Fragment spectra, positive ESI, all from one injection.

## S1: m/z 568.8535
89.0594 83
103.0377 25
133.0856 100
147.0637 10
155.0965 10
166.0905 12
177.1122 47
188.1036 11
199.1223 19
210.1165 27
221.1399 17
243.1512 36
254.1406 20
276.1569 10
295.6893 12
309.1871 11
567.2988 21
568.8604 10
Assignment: By mass alone: 89.0594 C4H9O2+. It comes off at 226 s.

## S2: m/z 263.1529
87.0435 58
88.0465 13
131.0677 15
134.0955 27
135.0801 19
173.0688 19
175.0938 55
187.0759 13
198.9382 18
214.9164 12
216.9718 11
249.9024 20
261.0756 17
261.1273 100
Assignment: By mass alone: 134.0955 C9H12N+, 87.0435 C4H7O2+. It comes off at 144 s.

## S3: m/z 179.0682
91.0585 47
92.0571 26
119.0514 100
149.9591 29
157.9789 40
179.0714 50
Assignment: Best ion formula, uncertain: C8H12NaO3+. This ion alone may not settle the call. It comes off at 140 s.

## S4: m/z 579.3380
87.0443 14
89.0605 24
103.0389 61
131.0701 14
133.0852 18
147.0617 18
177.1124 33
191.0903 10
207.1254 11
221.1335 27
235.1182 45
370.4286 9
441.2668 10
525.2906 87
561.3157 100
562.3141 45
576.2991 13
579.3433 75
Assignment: By mass alone: 103.0389 C4H7O3+, 87.0443 C4H7O2+. It comes off at 189 s.

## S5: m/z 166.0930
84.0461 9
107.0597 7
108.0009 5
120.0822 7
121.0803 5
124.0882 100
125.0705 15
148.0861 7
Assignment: Unknown. It comes off at 631 s.

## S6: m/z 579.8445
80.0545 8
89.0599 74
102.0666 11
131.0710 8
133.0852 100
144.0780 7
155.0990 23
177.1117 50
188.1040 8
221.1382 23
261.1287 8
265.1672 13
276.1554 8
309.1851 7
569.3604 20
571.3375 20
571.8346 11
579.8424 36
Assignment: By mass alone: 131.0710 C6H11O3+, 89.0599 C4H9O2+. It comes off at 226 s.

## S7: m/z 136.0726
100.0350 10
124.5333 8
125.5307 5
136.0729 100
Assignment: Best ion formula, uncertain: C6H11NNaO+. Possibly formed in the source. It comes off at 137 s.

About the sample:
Organism or sample type: Homo sapiens
Instrument: maXis impact HD
Extract: 90% ethanol-water
Method: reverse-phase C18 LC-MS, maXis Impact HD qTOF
Material: stool (fecal swab)
Dataset: American Gut Phase 1 - Metabolomics
